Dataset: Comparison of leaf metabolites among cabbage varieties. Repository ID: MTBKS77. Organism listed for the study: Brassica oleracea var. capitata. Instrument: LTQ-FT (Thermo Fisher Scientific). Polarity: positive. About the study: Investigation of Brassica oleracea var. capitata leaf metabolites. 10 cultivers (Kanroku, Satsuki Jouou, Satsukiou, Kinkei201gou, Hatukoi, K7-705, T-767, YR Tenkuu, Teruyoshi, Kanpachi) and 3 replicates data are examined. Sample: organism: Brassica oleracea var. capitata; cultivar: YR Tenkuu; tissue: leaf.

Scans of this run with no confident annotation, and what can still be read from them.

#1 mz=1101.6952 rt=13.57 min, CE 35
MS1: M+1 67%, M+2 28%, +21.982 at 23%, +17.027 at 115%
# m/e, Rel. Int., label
339.0740, 5, 
357.1203, 2, 
372.2166, 2, 
391.2332, 1, 
485.2864, 18, 
486.2715, 6, 
504.2893, 3, 
514.2354, 2, 
535.4265, 2, 
536.3685, 2, 
598.3447, 3, 
606.7355, 1, 
607.4026, 7, 
619.3740, 2, 
632.3009, 1, 
637.2693, 1, 
647.3326, 27, 
665.2327, 100, C30H33N8O10+
712.4659, 2, 
730.3292, 2, 
745.3726, 3, 
833.3728, 1, 
834.3218, 2, 
859.4144, 3, 
873.7739, 2, 
891.3844, 9, 
892.3470, 4, 
922.5425, 1, 
970.5013, 4, 
988.3422, 5, 
1043.4578, 17, 
1073.4006, 3, 
1083.6321, 28, 
Call: [M+H]+ of C60H92N8O11; a weak lead is Aureobasidin A, CCC(C)C1NC(=O)C2CCCN2C(=O)C(Cc2ccccc2)N(C)C(=O)C(Cc2ccccc2)NC(=O)C(C(C)C)N(C)C(=O)C(C(C)CC)OC(=O)C(C(C)(C)O)N(C)C(=O)C(CC(C)C)NC(=O)C(C(C)C)N(C)C1=O or something close to it. This scan alone may not settle the call.
Ranked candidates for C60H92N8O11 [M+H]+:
  Aureobasidin A, CCC(C)C1NC(=O)C2CCCN2C(=O)C(Cc2ccccc2)N(C)C(=O)C(Cc2ccccc2)NC(=O)C(C(C)C)N(C)C(=O)C(C(C)CC)OC(=O)C(C(C)(C)O)N(C)C(=O)C(CC(C)C)NC(=O)C(C(C)C)N(C)C1=O (0.52)
  CCC(C)C1OC(=O)C(C(C)(C)O)N(C)C(=O)C(CC(C)C)NC(=O)C(C(C)C)N(C)C(=O)C(CC(C)C)NC(=O)C2CCCN2C(=O)C(Cc2ccccc2)N(C)C(=O)C(Cc2ccccc2)NC(=O)C(C(C)C)N(C)C1=O (0.07)
  CCC(C)C1NC(=O)C2CCCN2C(=O)C(Cc2ccccc2)N(C)C(=O)C(Cc2ccccc2)NC(=O)C(C(C)C)N(C)C(=O)C(C(C)CC)OC(=O)C(C(O)CC)N(C)C(=O)C(CC(C)C)NC(=O)C(C(C)C)N(C)C1=O (0.05)
  CCC(C)C1NC(=O)C2CCCN2C(=O)C(Cc2ccccc2)N(C)C(=O)C(Cc2ccccc2)NC(=O)C(C(C)C)N(C)C(=O)C(C(C)CC)OC(=O)C(C(C)CO)N(C)C(=O)C(CC(C)C)NC(=O)C(C(C)C)N(C)C1=O (0.03)
  other (0.33)

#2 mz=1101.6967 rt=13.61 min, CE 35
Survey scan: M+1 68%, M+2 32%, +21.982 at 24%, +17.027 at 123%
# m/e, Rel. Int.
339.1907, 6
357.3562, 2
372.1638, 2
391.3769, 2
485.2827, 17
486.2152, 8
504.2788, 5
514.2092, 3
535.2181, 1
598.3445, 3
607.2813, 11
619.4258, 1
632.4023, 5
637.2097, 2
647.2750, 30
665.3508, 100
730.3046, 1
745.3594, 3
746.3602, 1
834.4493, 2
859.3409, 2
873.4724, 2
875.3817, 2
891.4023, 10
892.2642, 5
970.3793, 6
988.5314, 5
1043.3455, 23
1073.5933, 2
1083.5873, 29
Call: [M+H]+ of C60H92N8O11; a weak lead is Aureobasidin A, CCC(C)C1NC(=O)C2CCCN2C(=O)C(Cc2ccccc2)N(C)C(=O)C(Cc2ccccc2)NC(=O)C(C(C)C)N(C)C(=O)C(C(C)CC)OC(=O)C(C(C)(C)O)N(C)C(=O)C(CC(C)C)NC(=O)C(C(C)C)N(C)C1=O or something close to it. This scan alone may not settle the call.
Ranked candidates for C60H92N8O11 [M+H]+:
  Aureobasidin A, CCC(C)C1NC(=O)C2CCCN2C(=O)C(Cc2ccccc2)N(C)C(=O)C(Cc2ccccc2)NC(=O)C(C(C)C)N(C)C(=O)C(C(C)CC)OC(=O)C(C(C)(C)O)N(C)C(=O)C(CC(C)C)NC(=O)C(C(C)C)N(C)C1=O (0.52)
  CCC(C)C1OC(=O)C(C(C)(C)O)N(C)C(=O)C(CC(C)C)NC(=O)C(C(C)C)N(C)C(=O)C(CC(C)C)NC(=O)C2CCCN2C(=O)C(Cc2ccccc2)N(C)C(=O)C(Cc2ccccc2)NC(=O)C(C(C)C)N(C)C1=O (0.07)
  CCC(C)C1NC(=O)C2CCCN2C(=O)C(Cc2ccccc2)N(C)C(=O)C(Cc2ccccc2)NC(=O)C(C(C)C)N(C)C(=O)C(C(C)CC)OC(=O)C(C(O)CC)N(C)C(=O)C(CC(C)C)NC(=O)C(C(C)C)N(C)C1=O (0.05)
  CCC(C)C1NC(=O)C2CCCN2C(=O)C(Cc2ccccc2)N(C)C(=O)C(Cc2ccccc2)NC(=O)C(C(C)C)N(C)C(=O)C(C(C)CC)OC(=O)C(C(C)CO)N(C)C(=O)C(CC(C)C)NC(=O)C(C(C)C)N(C)C1=O (0.03)
  other (0.33)

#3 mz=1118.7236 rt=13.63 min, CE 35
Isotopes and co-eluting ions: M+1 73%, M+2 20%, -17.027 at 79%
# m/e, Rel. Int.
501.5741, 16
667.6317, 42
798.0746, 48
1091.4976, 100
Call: Ion formula probably C60H96N9O11+. This ion alone may not settle the call. Much of the strong signal is not assigned to this ion.

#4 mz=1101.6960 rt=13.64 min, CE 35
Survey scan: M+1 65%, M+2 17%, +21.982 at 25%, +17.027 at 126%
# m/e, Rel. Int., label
324.2781, 1, 
339.2277, 5, 
357.2365, 2, 
372.2688, 2, 
391.2658, 3, 
485.2573, 18, 
486.1550, 10, 
504.2614, 7, 
514.2806, 3, 
535.4219, 1, 
536.2789, 2, 
598.3779, 4, 
607.3711, 13, 
632.3147, 3, 
637.3744, 3, 
647.3899, 32, 
665.2137, 100, C31H33N6O11+
665.8679, 1, 
730.3311, 2, 
745.3093, 5, C39H45N4O11+
778.5190, 1, 
833.3702, 2, 
834.4413, 1, 
856.9470, 1, 
859.3435, 2, 
873.3986, 1, 
875.4071, 4, 
891.3828, 7, 
892.4453, 7, 
970.4668, 5, 
988.2715, 3, 
1043.3896, 22, 
1073.6301, 3, 
1083.6541, 33, 
Call: [M+H]+ of C60H92N8O11; a weak lead is Aureobasidin A, CCC(C)C1NC(=O)C2CCCN2C(=O)C(Cc2ccccc2)N(C)C(=O)C(Cc2ccccc2)NC(=O)C(C(C)C)N(C)C(=O)C(C(C)CC)OC(=O)C(C(C)(C)O)N(C)C(=O)C(CC(C)C)NC(=O)C(C(C)C)N(C)C1=O or something close to it. This scan alone may not settle the call.
Ranked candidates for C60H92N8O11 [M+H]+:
  Aureobasidin A, CCC(C)C1NC(=O)C2CCCN2C(=O)C(Cc2ccccc2)N(C)C(=O)C(Cc2ccccc2)NC(=O)C(C(C)C)N(C)C(=O)C(C(C)CC)OC(=O)C(C(C)(C)O)N(C)C(=O)C(CC(C)C)NC(=O)C(C(C)C)N(C)C1=O (0.52)
  CCC(C)C1OC(=O)C(C(C)(C)O)N(C)C(=O)C(CC(C)C)NC(=O)C(C(C)C)N(C)C(=O)C(CC(C)C)NC(=O)C2CCCN2C(=O)C(Cc2ccccc2)N(C)C(=O)C(Cc2ccccc2)NC(=O)C(C(C)C)N(C)C1=O (0.04)
  other (0.44)

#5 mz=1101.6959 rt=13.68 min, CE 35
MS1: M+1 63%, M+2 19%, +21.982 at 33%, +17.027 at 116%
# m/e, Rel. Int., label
339.2408, 4, 
357.2620, 1, 
372.3578, 3, 
391.2374, 4, 
485.3362, 14, 
486.3047, 8, 
504.2557, 6, 
513.8983, 2, 
536.1458, 3, 
598.5104, 2, 
607.2509, 7, 
619.3289, 2, 
632.1893, 2, 
637.3100, 2, 
647.3129, 24, 
665.2503, 100, 
745.2407, 4, 
833.5969, 1, 
834.4667, 3, 
857.3358, 1, 
859.3923, 1, 
873.3879, 1, 
874.1868, 2, 
891.5400, 6, 
892.4766, 5, C46H66N7O11+
922.5040, 1, 
970.3546, 5, 
988.4698, 2, 
1042.9584, 2, 
1043.5586, 13, 
1073.2882, 3, 
1083.6248, 27, 
Call: [M+H]+ of C60H92N8O11; a weak lead is Aureobasidin A, CCC(C)C1NC(=O)C2CCCN2C(=O)C(Cc2ccccc2)N(C)C(=O)C(Cc2ccccc2)NC(=O)C(C(C)C)N(C)C(=O)C(C(C)CC)OC(=O)C(C(C)(C)O)N(C)C(=O)C(CC(C)C)NC(=O)C(C(C)C)N(C)C1=O or something close to it. This scan alone may not settle the call.
Ranked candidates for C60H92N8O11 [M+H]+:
  Aureobasidin A, CCC(C)C1NC(=O)C2CCCN2C(=O)C(Cc2ccccc2)N(C)C(=O)C(Cc2ccccc2)NC(=O)C(C(C)C)N(C)C(=O)C(C(C)CC)OC(=O)C(C(C)(C)O)N(C)C(=O)C(CC(C)C)NC(=O)C(C(C)C)N(C)C1=O (0.52)
  CCC(C)C1OC(=O)C(C(C)(C)O)N(C)C(=O)C(CC(C)C)NC(=O)C(C(C)C)N(C)C(=O)C(CC(C)C)NC(=O)C2CCCN2C(=O)C(Cc2ccccc2)N(C)C(=O)C(Cc2ccccc2)NC(=O)C(C(C)C)N(C)C1=O (0.07)
  CCC(C)C1NC(=O)C2CCCN2C(=O)C(Cc2ccccc2)N(C)C(=O)C(Cc2ccccc2)NC(=O)C(C(C)C)N(C)C(=O)C(C(C)CC)OC(=O)C(C(O)CC)N(C)C(=O)C(CC(C)C)NC(=O)C(C(C)C)N(C)C1=O (0.05)
  CCC(C)C1NC(=O)C2CCCN2C(=O)C(Cc2ccccc2)N(C)C(=O)C(Cc2ccccc2)NC(=O)C(C(C)C)N(C)C(=O)C(C(C)CC)OC(=O)C(C(C)CO)N(C)C(=O)C(CC(C)C)NC(=O)C(C(C)C)N(C)C1=O (0.03)
  other (0.33)

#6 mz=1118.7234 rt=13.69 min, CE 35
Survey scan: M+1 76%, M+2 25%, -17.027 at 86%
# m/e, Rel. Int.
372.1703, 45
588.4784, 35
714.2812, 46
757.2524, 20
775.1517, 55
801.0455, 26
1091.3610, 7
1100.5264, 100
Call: Ion formula probably C60H96N9O11+. This ion alone may not settle the call. Much of the strong signal is not assigned to this ion.

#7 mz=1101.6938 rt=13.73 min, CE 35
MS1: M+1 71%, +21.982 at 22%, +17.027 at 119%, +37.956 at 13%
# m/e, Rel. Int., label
339.2332, 6, 
357.2450, 3, 
372.3829, 1, 
391.1991, 3, 
485.2665, 18, 
486.2016, 6, 
504.3317, 2, 
514.3892, 3, 
535.9109, 3, 
598.3622, 2, 
607.3757, 8, 
632.1797, 3, 
637.1926, 1, 
647.2317, 26, C33H35N4O10+
665.3188, 100, 
712.3473, 1, 
730.2395, 2, 
745.4678, 3, 
778.4529, 1, 
833.6078, 2, 
834.4301, 2, 
859.3096, 2, 
873.5781, 1, 
875.5251, 1, 
891.4064, 5, 
892.4966, 7, 
970.5222, 5, 
988.4371, 3, 
1042.8523, 1, 
1043.5193, 15, 
1073.3120, 1, 
1083.6919, 29, C60H91N8O10+ loss of H2O
Call: [M+H]+ of C60H92N8O11; a weak lead is Aureobasidin A, CCC(C)C1NC(=O)C2CCCN2C(=O)C(Cc2ccccc2)N(C)C(=O)C(Cc2ccccc2)NC(=O)C(C(C)C)N(C)C(=O)C(C(C)CC)OC(=O)C(C(C)(C)O)N(C)C(=O)C(CC(C)C)NC(=O)C(C(C)C)N(C)C1=O or something close to it. This scan alone may not settle the call.
Ranked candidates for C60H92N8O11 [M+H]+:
  Aureobasidin A, CCC(C)C1NC(=O)C2CCCN2C(=O)C(Cc2ccccc2)N(C)C(=O)C(Cc2ccccc2)NC(=O)C(C(C)C)N(C)C(=O)C(C(C)CC)OC(=O)C(C(C)(C)O)N(C)C(=O)C(CC(C)C)NC(=O)C(C(C)C)N(C)C1=O (0.52)
  CCC(C)C1OC(=O)C(C(C)(C)O)N(C)C(=O)C(CC(C)C)NC(=O)C(C(C)C)N(C)C(=O)C(CC(C)C)NC(=O)C2CCCN2C(=O)C(Cc2ccccc2)N(C)C(=O)C(Cc2ccccc2)NC(=O)C(C(C)C)N(C)C1=O (0.04)
  other (0.44)

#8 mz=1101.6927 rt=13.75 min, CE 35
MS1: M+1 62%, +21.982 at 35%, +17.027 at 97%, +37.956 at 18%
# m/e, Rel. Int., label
339.1810, 4, 
357.1550, 2, 
372.2845, 1, 
391.3514, 3, 
485.2947, 16, 
486.3171, 9, 
504.3315, 4, 
514.2697, 3, 
536.2372, 3, 
579.2437, 1, 
598.4045, 2, 
607.2388, 11, 
619.3254, 1, 
632.3506, 3, 
637.3111, 2, 
647.3137, 23, 
665.2789, 100, C34H41N4O10+
712.4448, 1, 
745.2143, 4, 
778.4198, 1, 
833.7101, 2, 
834.4584, 1, 
859.3324, 1, 
873.2622, 2, 
874.8646, 1, 
891.4343, 5, 
892.4432, 6, 
970.4832, 6, 
988.5776, 4, C53H78N7O11+
1043.3342, 14, 
1073.5276, 2, 
1083.5841, 31, 
Call: [M+H]+ of C60H92N8O11; a weak lead is Aureobasidin A, CCC(C)C1NC(=O)C2CCCN2C(=O)C(Cc2ccccc2)N(C)C(=O)C(Cc2ccccc2)NC(=O)C(C(C)C)N(C)C(=O)C(C(C)CC)OC(=O)C(C(C)(C)O)N(C)C(=O)C(CC(C)C)NC(=O)C(C(C)C)N(C)C1=O or something close to it. This scan alone may not settle the call.
Ranked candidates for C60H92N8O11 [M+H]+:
  Aureobasidin A, CCC(C)C1NC(=O)C2CCCN2C(=O)C(Cc2ccccc2)N(C)C(=O)C(Cc2ccccc2)NC(=O)C(C(C)C)N(C)C(=O)C(C(C)CC)OC(=O)C(C(C)(C)O)N(C)C(=O)C(CC(C)C)NC(=O)C(C(C)C)N(C)C1=O (0.52)
  CCC(C)C1OC(=O)C(C(C)(C)O)N(C)C(=O)C(CC(C)C)NC(=O)C(C(C)C)N(C)C(=O)C(CC(C)C)NC(=O)C2CCCN2C(=O)C(Cc2ccccc2)N(C)C(=O)C(Cc2ccccc2)NC(=O)C(C(C)C)N(C)C1=O (0.04)
  other (0.44)

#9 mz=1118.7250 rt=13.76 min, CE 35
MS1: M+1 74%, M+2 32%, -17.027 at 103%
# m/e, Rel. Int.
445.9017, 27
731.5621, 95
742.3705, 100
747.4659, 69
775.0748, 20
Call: Ion formula probably C60H96N9O11+. This ion alone may not settle the call.

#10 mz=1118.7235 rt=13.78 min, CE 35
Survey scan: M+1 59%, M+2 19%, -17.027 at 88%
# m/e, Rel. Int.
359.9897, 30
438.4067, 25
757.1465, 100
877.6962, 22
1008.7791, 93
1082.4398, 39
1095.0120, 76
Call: Ion formula probably C60H96N9O11+. This ion alone may not settle the call. Much of the strong signal is not assigned to this ion.

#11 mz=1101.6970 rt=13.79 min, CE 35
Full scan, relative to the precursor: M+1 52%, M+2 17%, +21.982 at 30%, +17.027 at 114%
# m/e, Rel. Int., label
339.3162, 9, 
357.2458, 2, 
372.1620, 1, 
391.3563, 3, 
456.2231, 2, 
458.3298, 1, 
485.2906, 20, 
486.2148, 10, 
504.3494, 5, 
514.3719, 2, 
536.2362, 2, 
579.2168, 2, 
598.3184, 3, 
607.2664, 8, 
619.5718, 2, 
632.4009, 3, 
637.0995, 1, 
647.2717, 35, 
665.2448, 100, C33H37N4O11+
712.4376, 1, 
730.3464, 1, 
745.4059, 3, 
746.3303, 1, 
834.4485, 3, 
859.4783, 3, 
873.4835, 1, 
874.3136, 2, 
875.2278, 2, 
891.3281, 5, 
892.4307, 8, 
922.5359, 2, 
970.4861, 5, 
988.6780, 2, 
1043.3959, 21, 
1073.5022, 3, 
1083.5536, 33, 
Call: [M+H]+ of C60H92N8O11; a weak lead is Aureobasidin A, CCC(C)C1NC(=O)C2CCCN2C(=O)C(Cc2ccccc2)N(C)C(=O)C(Cc2ccccc2)NC(=O)C(C(C)C)N(C)C(=O)C(C(C)CC)OC(=O)C(C(C)(C)O)N(C)C(=O)C(CC(C)C)NC(=O)C(C(C)C)N(C)C1=O or something close to it. This scan alone may not settle the call.
Ranked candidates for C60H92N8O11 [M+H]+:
  Aureobasidin A, CCC(C)C1NC(=O)C2CCCN2C(=O)C(Cc2ccccc2)N(C)C(=O)C(Cc2ccccc2)NC(=O)C(C(C)C)N(C)C(=O)C(C(C)CC)OC(=O)C(C(C)(C)O)N(C)C(=O)C(CC(C)C)NC(=O)C(C(C)C)N(C)C1=O (0.52)
  CCC(C)C1OC(=O)C(C(C)(C)O)N(C)C(=O)C(CC(C)C)NC(=O)C(C(C)C)N(C)C(=O)C(CC(C)C)NC(=O)C2CCCN2C(=O)C(Cc2ccccc2)N(C)C(=O)C(Cc2ccccc2)NC(=O)C(C(C)C)N(C)C1=O (0.04)
  other (0.44)

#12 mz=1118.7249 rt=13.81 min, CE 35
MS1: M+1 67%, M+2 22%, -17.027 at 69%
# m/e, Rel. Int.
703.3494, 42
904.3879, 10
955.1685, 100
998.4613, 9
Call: Ion formula probably C60H96N9O11+. This ion alone may not settle the call. Much of the strong signal is not assigned to this ion.

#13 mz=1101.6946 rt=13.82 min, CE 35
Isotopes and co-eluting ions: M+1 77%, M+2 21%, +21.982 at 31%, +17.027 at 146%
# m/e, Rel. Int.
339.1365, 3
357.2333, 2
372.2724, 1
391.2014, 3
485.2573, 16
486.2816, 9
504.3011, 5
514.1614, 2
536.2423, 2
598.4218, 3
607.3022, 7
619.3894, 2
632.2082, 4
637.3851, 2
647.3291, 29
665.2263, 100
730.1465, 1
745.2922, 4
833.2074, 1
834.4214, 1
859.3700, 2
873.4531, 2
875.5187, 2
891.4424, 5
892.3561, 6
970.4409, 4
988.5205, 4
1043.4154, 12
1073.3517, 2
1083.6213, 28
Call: [M+H]+ of C60H92N8O11; a weak lead is Aureobasidin A, CCC(C)C1NC(=O)C2CCCN2C(=O)C(Cc2ccccc2)N(C)C(=O)C(Cc2ccccc2)NC(=O)C(C(C)C)N(C)C(=O)C(C(C)CC)OC(=O)C(C(C)(C)O)N(C)C(=O)C(CC(C)C)NC(=O)C(C(C)C)N(C)C1=O or something close to it. This scan alone may not settle the call.
Ranked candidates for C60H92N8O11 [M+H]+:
  Aureobasidin A, CCC(C)C1NC(=O)C2CCCN2C(=O)C(Cc2ccccc2)N(C)C(=O)C(Cc2ccccc2)NC(=O)C(C(C)C)N(C)C(=O)C(C(C)CC)OC(=O)C(C(C)(C)O)N(C)C(=O)C(CC(C)C)NC(=O)C(C(C)C)N(C)C1=O (0.52)
  CCC(C)C1OC(=O)C(C(C)(C)O)N(C)C(=O)C(CC(C)C)NC(=O)C(C(C)C)N(C)C(=O)C(CC(C)C)NC(=O)C2CCCN2C(=O)C(Cc2ccccc2)N(C)C(=O)C(Cc2ccccc2)NC(=O)C(C(C)C)N(C)C1=O (0.04)
  other (0.44)

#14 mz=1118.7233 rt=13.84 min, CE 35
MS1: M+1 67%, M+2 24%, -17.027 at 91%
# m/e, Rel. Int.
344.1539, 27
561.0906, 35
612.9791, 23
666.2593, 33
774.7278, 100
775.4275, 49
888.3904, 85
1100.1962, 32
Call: Ion formula probably C60H96N9O11+. This ion alone may not settle the call.

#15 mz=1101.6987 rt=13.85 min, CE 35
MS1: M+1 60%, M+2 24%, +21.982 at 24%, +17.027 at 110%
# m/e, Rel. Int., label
339.1684, 7, 
372.1745, 1, 
391.3046, 5, 
485.2787, 15, 
486.2955, 7, 
504.2496, 2, 
514.3030, 2, 
536.1968, 3, 
598.3041, 1, 
607.2539, 9, 
619.2916, 3, 
632.3799, 3, 
637.3322, 2, 
647.3256, 29, 
665.1947, 100, C29H29N8O11+
712.3611, 2, 
730.3295, 1, 
745.2910, 3, 
833.3458, 1, 
834.2329, 2, 
859.3584, 2, 
873.4146, 1, 
875.3317, 2, 
891.3120, 7, 
892.3699, 6, 
970.4169, 5, 
988.4250, 3, 
1043.3877, 20, 
1073.5757, 3, 
1083.5942, 26, 
Call: [M+H]+ of C60H92N8O11; a weak lead is Aureobasidin A, CCC(C)C1NC(=O)C2CCCN2C(=O)C(Cc2ccccc2)N(C)C(=O)C(Cc2ccccc2)NC(=O)C(C(C)C)N(C)C(=O)C(C(C)CC)OC(=O)C(C(C)(C)O)N(C)C(=O)C(CC(C)C)NC(=O)C(C(C)C)N(C)C1=O or something close to it. This scan alone may not settle the call.
Ranked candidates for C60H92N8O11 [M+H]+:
  Aureobasidin A, CCC(C)C1NC(=O)C2CCCN2C(=O)C(Cc2ccccc2)N(C)C(=O)C(Cc2ccccc2)NC(=O)C(C(C)C)N(C)C(=O)C(C(C)CC)OC(=O)C(C(C)(C)O)N(C)C(=O)C(CC(C)C)NC(=O)C(C(C)C)N(C)C1=O (0.52)
  CCC(C)C1OC(=O)C(C(C)(C)O)N(C)C(=O)C(CC(C)C)NC(=O)C(C(C)C)N(C)C(=O)C(CC(C)C)NC(=O)C2CCCN2C(=O)C(Cc2ccccc2)N(C)C(=O)C(Cc2ccccc2)NC(=O)C(C(C)C)N(C)C1=O (0.04)
  other (0.44)

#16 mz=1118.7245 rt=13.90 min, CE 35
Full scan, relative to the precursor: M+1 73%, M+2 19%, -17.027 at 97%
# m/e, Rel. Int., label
347.3193, 100, C21H39N4+
487.0325, 78, 
487.9314, 52, 
558.2519, 31, 
1100.5225, 17, 
Call: Ion formula probably C60H96N9O11+. This ion alone may not settle the call.
